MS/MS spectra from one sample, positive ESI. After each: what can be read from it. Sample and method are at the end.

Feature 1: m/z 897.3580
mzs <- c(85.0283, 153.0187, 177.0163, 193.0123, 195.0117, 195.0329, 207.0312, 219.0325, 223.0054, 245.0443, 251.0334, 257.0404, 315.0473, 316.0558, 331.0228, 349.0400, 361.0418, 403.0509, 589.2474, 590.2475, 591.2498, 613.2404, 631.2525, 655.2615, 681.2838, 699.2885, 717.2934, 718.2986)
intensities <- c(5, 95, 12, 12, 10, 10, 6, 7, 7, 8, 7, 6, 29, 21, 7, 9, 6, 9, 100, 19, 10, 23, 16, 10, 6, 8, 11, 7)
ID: Neutral losses: C6H12O6 to 717.2934. Small ions: 85.0283 C4H5O2+. Formula: undetermined. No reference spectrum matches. Retention 7.7 min.

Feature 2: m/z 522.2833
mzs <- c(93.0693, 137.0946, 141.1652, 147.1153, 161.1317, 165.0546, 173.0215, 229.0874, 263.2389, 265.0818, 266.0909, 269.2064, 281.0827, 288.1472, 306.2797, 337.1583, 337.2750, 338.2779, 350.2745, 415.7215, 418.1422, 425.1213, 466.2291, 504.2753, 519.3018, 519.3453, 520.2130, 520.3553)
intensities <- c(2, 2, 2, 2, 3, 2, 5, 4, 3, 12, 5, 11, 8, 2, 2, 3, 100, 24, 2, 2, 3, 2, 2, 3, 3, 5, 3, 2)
ann <- c(NA, NA, NA, NA, NA, NA, "C3H10O6P+", NA, NA, NA, NA, NA, NA, NA, NA, NA, "C21H37O3+", NA, NA, NA, NA, NA, NA, NA, NA, NA, NA, NA)
ID: Best ion formula, uncertain: C24H45NO9P+. A better scan would help confirm this. Retention 6.7 min.

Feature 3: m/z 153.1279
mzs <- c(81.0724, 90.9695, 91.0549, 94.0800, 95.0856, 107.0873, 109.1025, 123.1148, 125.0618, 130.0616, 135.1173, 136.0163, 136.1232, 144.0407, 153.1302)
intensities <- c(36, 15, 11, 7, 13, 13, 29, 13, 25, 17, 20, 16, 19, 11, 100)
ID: Neutral losses: H2O to 135.1173. Small ions: 135.1173 C10H15+, 95.0856 C7H11+. Formula: undetermined. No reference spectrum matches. Retention 6.1 min.

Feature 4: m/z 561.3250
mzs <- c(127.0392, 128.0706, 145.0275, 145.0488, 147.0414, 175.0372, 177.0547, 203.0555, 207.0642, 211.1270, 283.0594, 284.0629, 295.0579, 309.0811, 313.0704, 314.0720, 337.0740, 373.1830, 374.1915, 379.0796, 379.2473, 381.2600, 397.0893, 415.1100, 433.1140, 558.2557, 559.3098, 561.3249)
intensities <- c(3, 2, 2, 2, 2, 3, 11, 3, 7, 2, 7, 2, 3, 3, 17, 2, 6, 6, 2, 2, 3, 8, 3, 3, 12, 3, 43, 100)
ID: Neutral losses: C6H12O6 to 381.2600. Small ions: 127.0392 C6H7O3+. Formula: undetermined. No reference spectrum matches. Retention 2.6 min.

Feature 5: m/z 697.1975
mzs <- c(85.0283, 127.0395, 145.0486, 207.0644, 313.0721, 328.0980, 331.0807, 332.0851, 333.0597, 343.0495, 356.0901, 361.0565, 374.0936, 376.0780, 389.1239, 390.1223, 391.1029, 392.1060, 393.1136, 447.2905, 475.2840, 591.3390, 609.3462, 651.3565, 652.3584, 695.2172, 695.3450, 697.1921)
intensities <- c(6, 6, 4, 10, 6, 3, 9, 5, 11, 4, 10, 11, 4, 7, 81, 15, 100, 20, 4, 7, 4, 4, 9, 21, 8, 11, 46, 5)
ann <- c("C4H5O2+", "C6H7O3+", "C6H9O4+", "C11H11O4+", "C17H13O6+", NA, "C17H15O7+", NA, "C16H13O8+", "C10H15O13+", "C19H16O7+•", "C17H13O9+", NA, NA, "C20H21O8+", NA, "C19H19O9+", NA, NA, NA, NA, NA, NA, NA, NA, NA, NA, "C31H37O18+ (precursor)")
ID: Ion C31H37O18+, likely [M+H]+ of C31H36O18; structure open. A better scan would help confirm this. Retention 3.8 min.
Ranked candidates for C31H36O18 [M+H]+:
- COc1cc(-c2oc3c(OC)c(O)c(OC)c(OC)c3c(=O)c2OC2OC(COC(=O)CC(C)(O)CC(=O)O)C(O)C(O)C2O)ccc1O 0.23
- none of these 0.77

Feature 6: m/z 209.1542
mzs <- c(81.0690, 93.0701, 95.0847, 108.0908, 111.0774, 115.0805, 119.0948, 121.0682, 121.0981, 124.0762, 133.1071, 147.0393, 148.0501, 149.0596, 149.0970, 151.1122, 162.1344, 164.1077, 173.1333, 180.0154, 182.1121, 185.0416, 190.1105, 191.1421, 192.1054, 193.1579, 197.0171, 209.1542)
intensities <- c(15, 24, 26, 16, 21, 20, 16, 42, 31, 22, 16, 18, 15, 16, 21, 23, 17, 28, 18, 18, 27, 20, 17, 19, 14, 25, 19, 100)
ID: Best ion formula, uncertain: C13H21O2+. Some main peaks are unassigned, so the spectrum may be mixed. Retention 2.3 min.

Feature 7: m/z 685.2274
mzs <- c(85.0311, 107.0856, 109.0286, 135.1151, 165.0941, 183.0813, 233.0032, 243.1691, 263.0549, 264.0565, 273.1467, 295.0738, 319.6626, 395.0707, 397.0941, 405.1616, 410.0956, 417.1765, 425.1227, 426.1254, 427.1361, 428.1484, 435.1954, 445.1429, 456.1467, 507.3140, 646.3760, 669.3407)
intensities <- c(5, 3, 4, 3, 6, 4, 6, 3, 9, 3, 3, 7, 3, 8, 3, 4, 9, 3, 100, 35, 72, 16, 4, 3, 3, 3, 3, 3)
ann <- c(NA, NA, "C6H5O2+", NA, NA, "C13H11O+", NA, NA, "C13H11O6+", NA, NA, "C21H11O2+", NA, NA, NA, NA, NA, NA, "C23H21O8+", NA, NA, "C23H24O8+•", "C30H27O3+", NA, NA, NA, NA, NA)
ID: Tentatively 6-Demethoxytangeretin, COc1ccc(-c2cc(=O)c3c(OC)cc(OC)c(OC)c3o2)cc1 or a related isomer (C19H18O6, [2M+H]+). Another ion of the same compound would help confirm this. Retention 5.1 min.

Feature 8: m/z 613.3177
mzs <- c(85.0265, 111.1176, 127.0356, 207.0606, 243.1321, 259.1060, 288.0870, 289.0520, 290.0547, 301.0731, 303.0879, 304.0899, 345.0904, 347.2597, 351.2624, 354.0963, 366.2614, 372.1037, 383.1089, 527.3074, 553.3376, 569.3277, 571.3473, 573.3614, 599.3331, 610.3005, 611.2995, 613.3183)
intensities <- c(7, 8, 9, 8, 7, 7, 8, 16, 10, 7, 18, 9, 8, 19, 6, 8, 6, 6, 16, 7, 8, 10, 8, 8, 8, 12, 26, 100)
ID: Neutral losses: CO2 to 569.3277. Small ions: 111.1176 C8H15+. Formula: undetermined. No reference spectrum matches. Retention 4.3 min.

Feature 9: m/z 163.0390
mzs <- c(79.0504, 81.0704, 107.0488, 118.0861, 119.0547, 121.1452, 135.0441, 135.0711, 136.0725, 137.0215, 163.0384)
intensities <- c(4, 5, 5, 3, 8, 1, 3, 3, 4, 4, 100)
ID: Best ion formula, uncertain: C9H7O3+. Retention 8.2 min.

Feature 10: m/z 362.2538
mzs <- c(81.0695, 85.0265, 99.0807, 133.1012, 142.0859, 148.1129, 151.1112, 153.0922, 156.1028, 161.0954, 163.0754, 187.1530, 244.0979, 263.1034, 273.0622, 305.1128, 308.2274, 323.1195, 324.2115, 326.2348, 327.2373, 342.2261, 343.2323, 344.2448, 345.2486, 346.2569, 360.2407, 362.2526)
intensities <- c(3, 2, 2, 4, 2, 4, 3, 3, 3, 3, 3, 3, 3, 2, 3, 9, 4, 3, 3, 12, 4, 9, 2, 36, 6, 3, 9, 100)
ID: Best ion formula, uncertain: C18H36NO6+. A better scan would help confirm this. Retention 1.9 min.

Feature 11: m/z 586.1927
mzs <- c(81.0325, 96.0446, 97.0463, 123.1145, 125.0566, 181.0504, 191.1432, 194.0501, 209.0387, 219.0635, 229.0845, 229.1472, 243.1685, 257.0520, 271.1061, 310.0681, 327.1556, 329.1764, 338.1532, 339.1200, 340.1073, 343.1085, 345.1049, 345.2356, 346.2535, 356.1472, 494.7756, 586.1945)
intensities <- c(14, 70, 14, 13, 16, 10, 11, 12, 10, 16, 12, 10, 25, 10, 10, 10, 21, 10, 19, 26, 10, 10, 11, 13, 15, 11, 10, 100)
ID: Small ions: 96.0446 C5H6NO+. Formula: undetermined. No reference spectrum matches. Retention 5.1 min.

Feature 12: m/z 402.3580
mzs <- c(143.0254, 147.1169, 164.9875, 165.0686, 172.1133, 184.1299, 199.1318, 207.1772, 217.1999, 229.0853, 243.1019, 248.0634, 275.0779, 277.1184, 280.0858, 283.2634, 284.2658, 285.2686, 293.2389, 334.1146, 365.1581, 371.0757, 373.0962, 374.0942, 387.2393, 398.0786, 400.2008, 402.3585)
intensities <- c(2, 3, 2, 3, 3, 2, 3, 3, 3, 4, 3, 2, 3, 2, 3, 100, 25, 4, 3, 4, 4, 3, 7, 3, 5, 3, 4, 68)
ann <- c(NA, NA, NA, NA, NA, NA, NA, NA, NA, NA, NA, NA, NA, NA, NA, "C18H35O2+", NA, NA, NA, NA, NA, NA, NA, NA, NA, NA, NA, "C23H48NO4+ (precursor)")
ID: Best ion formula, uncertain: C23H48NO4+. Retention 7.5 min.

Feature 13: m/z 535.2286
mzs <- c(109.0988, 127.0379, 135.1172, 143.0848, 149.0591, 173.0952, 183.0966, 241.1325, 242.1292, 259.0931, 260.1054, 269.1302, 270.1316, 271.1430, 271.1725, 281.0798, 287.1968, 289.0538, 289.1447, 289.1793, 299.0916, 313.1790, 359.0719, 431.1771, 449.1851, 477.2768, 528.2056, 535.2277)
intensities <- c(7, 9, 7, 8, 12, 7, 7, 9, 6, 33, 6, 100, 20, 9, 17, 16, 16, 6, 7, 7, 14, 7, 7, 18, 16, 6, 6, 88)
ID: Small ions: 143.0848 C11H11+, 135.1172 C10H15+. Formula: undetermined. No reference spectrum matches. Retention 4.3 min.

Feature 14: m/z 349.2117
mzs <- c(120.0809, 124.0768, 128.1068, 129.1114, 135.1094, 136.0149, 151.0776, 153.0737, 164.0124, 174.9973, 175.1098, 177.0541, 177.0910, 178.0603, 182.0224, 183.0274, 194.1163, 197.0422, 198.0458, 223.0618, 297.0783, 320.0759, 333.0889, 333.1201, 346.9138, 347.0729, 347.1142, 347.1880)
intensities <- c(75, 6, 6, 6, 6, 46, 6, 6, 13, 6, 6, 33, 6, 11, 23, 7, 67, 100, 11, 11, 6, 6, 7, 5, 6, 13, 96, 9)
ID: Ion formula C19H29N2O4+; adduct and structure open. A better scan would help confirm this. Retention 4.7 min.

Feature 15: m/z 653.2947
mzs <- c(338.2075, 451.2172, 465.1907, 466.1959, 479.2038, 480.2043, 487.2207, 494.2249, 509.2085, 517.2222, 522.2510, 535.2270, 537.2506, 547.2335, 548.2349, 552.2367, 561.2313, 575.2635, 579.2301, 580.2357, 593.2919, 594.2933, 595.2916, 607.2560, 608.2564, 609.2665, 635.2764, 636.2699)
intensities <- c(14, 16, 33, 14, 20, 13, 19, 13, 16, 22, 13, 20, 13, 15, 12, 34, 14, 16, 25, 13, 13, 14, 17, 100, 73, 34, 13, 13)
ann <- c("C17H28N3O4+", "C21H31N4O7+", NA, NA, "C26H29N3O6+•", "C30H28N2O4+•", NA, NA, NA, NA, NA, "C36H29N3O2+•", "C32H33N4O4+", "C33H31N4O4+", NA, "C34H34NO6+", "C30H33N4O7+ loss of C7H8", "C35H35N4O4+ loss of C2H6O3", NA, "C35H34NO7+ loss of C2H7N3", NA, "C36H40N3O5+ loss of CHNO2", "C35H39N4O5+ loss of C2H2O2", "C35H35N4O6+ loss of C2H6O", NA, NA, NA, "C37H38N3O7+ loss of NH3")
ID: Ion formula C37H41N4O7+; adduct and structure open. A better scan would help confirm this. Retention 8.8 min.

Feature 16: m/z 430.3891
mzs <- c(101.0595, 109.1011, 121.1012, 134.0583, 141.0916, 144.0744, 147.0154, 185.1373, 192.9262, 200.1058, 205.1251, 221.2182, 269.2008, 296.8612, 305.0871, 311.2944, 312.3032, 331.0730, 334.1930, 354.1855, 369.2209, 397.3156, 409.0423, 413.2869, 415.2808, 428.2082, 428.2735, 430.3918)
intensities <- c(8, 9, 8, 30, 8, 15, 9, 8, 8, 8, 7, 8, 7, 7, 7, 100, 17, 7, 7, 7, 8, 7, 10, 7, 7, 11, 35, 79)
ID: Small ions: 141.0916 C8H13O2+, 121.1012 C9H13+, 109.1011 C8H13+. Formula: undetermined. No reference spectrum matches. Retention 8.5 min.

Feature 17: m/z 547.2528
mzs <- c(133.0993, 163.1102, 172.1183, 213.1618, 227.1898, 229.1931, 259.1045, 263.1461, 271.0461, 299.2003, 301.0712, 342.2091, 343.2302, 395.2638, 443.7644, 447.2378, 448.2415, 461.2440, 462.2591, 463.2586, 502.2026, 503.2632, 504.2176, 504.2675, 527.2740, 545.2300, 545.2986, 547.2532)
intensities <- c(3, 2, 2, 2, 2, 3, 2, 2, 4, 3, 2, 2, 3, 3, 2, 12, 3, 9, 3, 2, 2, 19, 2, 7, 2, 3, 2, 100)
ann <- c(NA, "C9H16NaO+", NA, NA, NA, NA, NA, NA, "C11H11O8+", "C20H27O2+", NA, NA, NA, NA, NA, "C25H35O7+", NA, NA, NA, NA, NA, "C26H40NaO8+ loss of CO2", NA, NA, NA, NA, NA, "C27H40NaO10+ (precursor)")
ID: Best ion formula, uncertain: C27H40NaO10+. Retention 4.7 min.

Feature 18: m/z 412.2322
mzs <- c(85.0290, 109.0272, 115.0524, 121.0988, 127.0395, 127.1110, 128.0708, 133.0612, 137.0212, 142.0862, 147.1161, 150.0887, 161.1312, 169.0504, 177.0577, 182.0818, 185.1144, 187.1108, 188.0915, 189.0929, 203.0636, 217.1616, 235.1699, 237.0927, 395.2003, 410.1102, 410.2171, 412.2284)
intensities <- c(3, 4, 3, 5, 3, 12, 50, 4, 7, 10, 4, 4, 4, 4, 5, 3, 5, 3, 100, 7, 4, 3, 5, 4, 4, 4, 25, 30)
ann <- c(NA, NA, NA, NA, NA, "C8H15O+", "C6H10NO2+", NA, NA, "C7H12NO2+", NA, NA, NA, "C8H9O4+", NA, NA, NA, NA, "C8H14NO4+", NA, NA, NA, "C15H23O2+", NA, NA, NA, NA, "C21H34NO7+ (precursor)")
ID: Best ion formula, uncertain: C21H34NO7+. A better scan would help confirm this. Retention 2.3 min.
Ranked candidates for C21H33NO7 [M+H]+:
- C=C(CC(=O)OCCCCCCCC)C(=O)OC(C)C(=O)N1CCCC1C(=O)O 0.09
- C=C(CC(=O)OCCCCCCCC)C(=O)OC(C)C(=O)OC(=O)C1CCCN1 0.03
- none of these 0.88

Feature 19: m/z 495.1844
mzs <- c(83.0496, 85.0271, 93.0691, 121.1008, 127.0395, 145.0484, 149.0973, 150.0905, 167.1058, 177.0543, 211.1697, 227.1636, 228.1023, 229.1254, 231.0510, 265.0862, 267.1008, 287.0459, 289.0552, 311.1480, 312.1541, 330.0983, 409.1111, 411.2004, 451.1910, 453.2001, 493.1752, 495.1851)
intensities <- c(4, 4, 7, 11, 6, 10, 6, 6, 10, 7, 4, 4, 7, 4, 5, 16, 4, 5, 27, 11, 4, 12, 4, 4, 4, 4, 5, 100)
ann <- c("C5H7O+", NA, "C7H9+", "C9H13+", "C6H7O3+", NA, NA, NA, "C10H15O2+", "C10H9O3+", "C13H23O2+", "C13H23O3+", NA, NA, "C9H11O7+", "C17H13O3+", "C17H15O3+", NA, "C11H13O9+", NA, NA, NA, NA, NA, NA, NA, NA, "C22H32NaO11+ (precursor)")
ID: Ion C22H32NaO11+, likely [M+Na]+ of C22H32O11; structure open. A better scan would help confirm this. Retention 2.2 min.

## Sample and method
Organism: Citrus sinensis
Instrument: maXis 4G
Preparation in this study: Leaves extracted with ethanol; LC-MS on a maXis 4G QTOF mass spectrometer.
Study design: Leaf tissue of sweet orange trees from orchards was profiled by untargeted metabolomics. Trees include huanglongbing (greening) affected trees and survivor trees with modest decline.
Material: leaf
Method: maXis 4G LC-MS
Extract: ethanol
Study: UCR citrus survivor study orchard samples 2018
